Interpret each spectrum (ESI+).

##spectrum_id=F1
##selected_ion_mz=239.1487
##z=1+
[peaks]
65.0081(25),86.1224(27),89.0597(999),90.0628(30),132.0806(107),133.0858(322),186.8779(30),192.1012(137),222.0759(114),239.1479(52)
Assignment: Tentatively pentaethylene glycol, OCCOCCOCCOCCOCCO (C10H22O6, [M+H]+). Estimated probability 0.69. Elutes at 50 s.
Structure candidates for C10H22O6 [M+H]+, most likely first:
  pentaethylene glycol, OCCOCCOCCOCCOCCO, p=0.69
  none of these, p=0.31
Fragment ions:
  239.1479 C10H23O6+ precursor
  133.0858 C6H13O3+
  89.0597 C4H9O2+

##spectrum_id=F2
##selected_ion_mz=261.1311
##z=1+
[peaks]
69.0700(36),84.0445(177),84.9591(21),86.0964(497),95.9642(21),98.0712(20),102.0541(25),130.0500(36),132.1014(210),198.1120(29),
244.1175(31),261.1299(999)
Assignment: Fragments with one fitting formula: 86.0964 C5H12N+, 84.0445 C4H6NO+, 69.0700 C5H9+. Commonly read as 86.0964 (leucine or isoleucine immonium), 84.0445 (glutamate or glutamine fragment), though other structures fit. Elutes at 50 s.

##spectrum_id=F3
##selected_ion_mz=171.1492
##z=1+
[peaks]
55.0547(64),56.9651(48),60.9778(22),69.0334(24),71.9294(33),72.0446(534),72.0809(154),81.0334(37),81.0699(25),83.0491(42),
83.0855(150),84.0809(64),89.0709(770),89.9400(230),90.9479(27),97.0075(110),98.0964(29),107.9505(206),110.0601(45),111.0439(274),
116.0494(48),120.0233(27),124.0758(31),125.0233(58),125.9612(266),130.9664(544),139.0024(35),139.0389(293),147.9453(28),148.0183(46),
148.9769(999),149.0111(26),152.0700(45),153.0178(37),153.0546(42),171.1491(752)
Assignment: Best ion formula, uncertain: C9H19N2O+. Some main peaks are unassigned, so the spectrum may be mixed. Elutes at 44 s.

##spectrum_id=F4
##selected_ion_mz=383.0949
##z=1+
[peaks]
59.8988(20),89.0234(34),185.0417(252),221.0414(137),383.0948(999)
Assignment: Likely formula C15H20O10 ([M+Na]+, ion C15H20NaO10+). Estimated probability 0.73. Elutes at 49 s.
Structure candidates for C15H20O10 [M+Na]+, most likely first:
  Benzoic acid + 1O, 2MeO, O-Hex, COc1cc(C(=O)OC2OC(CO)C(O)C(O)C2O)cc(OC)c1O, p=0.10
  COc1cc(C(=O)OC2OC(CO)C(O)C(O)C2O)cc(O)c1OC, p=0.09
  Glucosyringic acid, COc1cc(C(=O)O)cc(OC)c1OC1OC(CO)C(O)C(O)C1O, p=0.08
  CCOC(=O)c1cc(O)c(O)c(OC2OC(CO)C(O)C(O)C2O)c1 (in silico), p=0.05
  none of these, p=0.68
Fragment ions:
  383.0948 C15H20NaO10+ precursor
  221.0414 C9H10NaO5+
  185.0417 C6H10NaO5+
  89.0234 C3H5O3+

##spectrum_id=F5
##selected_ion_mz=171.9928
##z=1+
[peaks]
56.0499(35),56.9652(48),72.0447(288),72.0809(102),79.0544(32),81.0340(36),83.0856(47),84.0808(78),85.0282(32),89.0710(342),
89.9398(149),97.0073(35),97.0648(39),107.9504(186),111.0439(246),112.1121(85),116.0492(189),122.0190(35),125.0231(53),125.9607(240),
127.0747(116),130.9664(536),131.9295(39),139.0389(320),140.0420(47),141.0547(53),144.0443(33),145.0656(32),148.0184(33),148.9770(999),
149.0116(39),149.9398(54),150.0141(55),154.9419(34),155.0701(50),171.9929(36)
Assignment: Likely iron adduct ion: FeC4H8N2O2+. Estimated probability 0.78. Elutes at 42 s.

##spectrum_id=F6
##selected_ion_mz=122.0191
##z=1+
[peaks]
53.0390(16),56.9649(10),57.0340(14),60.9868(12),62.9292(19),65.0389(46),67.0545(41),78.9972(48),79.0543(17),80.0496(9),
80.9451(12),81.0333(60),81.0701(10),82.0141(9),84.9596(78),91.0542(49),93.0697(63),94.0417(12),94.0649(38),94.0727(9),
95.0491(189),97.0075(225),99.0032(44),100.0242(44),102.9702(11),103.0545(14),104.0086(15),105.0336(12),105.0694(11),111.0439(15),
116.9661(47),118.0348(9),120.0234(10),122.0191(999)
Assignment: No annotation. Elutes at 47 s.

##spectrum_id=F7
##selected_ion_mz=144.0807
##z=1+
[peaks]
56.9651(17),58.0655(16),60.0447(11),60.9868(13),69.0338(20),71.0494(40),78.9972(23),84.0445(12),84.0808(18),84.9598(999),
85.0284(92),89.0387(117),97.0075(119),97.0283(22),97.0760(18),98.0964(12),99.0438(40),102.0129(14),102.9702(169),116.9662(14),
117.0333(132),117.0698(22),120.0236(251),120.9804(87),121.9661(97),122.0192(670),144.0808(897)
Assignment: Best ion formula, uncertain: C10H10N+. This spectrum alone may not be enough to confirm it. Some main peaks are unassigned, so the spectrum may be mixed. Elutes at 52 s.

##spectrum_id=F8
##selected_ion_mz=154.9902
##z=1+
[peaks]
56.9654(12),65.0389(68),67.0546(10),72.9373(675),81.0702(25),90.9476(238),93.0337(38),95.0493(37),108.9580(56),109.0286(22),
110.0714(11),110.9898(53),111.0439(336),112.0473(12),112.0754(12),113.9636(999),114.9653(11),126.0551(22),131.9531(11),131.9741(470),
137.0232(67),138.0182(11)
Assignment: Likely inorganic or metal-containing ion. Estimated probability 0.80. Elutes at 44 s.

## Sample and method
Source given for the study: C57BL/6N
Instrument: Q Exactive
Study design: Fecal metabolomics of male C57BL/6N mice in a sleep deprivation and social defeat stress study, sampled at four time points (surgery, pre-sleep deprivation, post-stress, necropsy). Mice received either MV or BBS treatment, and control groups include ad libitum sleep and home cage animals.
Time: pre sleep deprivation
Method: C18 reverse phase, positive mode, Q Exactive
Extract: methanol-water (1:1)
Latitude and longitude as deposited: 42.06 N, 87.67 W
Material: rodent bedding
Title: ONR Primary - Stool
Keywords: sleep, GNPS, ONR, Stool, Metabolomics
